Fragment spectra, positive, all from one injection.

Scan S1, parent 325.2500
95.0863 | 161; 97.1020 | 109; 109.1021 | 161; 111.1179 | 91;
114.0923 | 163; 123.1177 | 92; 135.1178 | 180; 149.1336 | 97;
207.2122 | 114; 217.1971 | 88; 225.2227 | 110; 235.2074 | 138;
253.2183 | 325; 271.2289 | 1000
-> Low-mass fragments fit 149.1336 C11H17+, 135.1178 C10H15+, 123.1177 C9H15+, 114.0923 C6H12NO+, 111.1179 C8H15+, 109.1021 C8H13+, 97.1020 C7H13+, 95.0863 C7H11+. Formula candidates: C18H33N2O3+ (97% of fragment height). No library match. Retention time: 1123 s.

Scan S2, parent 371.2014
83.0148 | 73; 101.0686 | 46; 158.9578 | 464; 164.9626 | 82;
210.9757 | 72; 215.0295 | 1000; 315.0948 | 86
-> Tentative composition C19H32O5P+. Another ion of the same compound would help confirm this. Much of the strong signal is not assigned to this ion. Retention time: 1077 s.

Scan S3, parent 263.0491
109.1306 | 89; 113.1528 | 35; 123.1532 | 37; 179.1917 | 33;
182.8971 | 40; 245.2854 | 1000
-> Tentative composition C13H12O4P+. This scan alone may not settle the call. Much of the strong signal is not assigned to this ion. Retention time: 1126 s.

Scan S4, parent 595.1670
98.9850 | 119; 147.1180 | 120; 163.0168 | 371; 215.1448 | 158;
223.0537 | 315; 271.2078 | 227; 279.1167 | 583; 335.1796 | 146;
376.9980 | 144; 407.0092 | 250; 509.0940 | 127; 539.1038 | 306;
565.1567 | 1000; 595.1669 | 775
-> Precursor loses CH2O to 565.1567, C4H8 to 539.1038. Low-mass fragments fit 147.1180 C11H15+. No formula scored well. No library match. Retention time: 1137 s.

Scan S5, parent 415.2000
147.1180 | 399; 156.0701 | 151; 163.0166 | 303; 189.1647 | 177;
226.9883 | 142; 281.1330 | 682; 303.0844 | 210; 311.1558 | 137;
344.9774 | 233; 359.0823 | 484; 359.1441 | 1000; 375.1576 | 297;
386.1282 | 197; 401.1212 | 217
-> Low-mass fragments fit 147.1180 C11H15+. No formula scored well. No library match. Retention time: 1117 s.

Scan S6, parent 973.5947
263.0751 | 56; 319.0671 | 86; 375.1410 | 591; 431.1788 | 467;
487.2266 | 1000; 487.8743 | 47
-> Likely formula C29H43O4P ([2M+H]+, ion C58H87O8P2+). Another ion of the same compound would help confirm this. Retention time: 1062 s.
Annotated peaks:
  375.1410 = C27H19O2+
  319.0671 = C16H17O3P2+

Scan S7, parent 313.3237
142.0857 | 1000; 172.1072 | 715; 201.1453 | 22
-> Composition C19H41N2O+; not identified further. This scan alone may not settle the call. Much of the strong signal is not assigned to this ion. Retention time: 1070 s.

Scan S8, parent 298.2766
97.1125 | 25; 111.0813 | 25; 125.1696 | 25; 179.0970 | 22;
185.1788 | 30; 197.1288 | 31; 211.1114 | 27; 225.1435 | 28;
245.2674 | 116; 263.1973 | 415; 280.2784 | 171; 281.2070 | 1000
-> Composition C18H36NO2+; not identified further. This scan alone may not settle the call. Much of the strong signal is not assigned to this ion. Retention time: 1146 s.

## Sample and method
Source: Mus musculus
Acquired on: LTQ Orbitrap Velos
Preparation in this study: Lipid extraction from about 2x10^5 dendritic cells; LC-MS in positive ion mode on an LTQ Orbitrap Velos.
Treatment: West Nile virus wild type (WNV-NY)
Time: 24 h
Method: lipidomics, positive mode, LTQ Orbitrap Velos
Material: dendritic cells
Title: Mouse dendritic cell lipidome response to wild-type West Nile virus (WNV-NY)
Tags: omics, proteomics, West Nile virus
Accession: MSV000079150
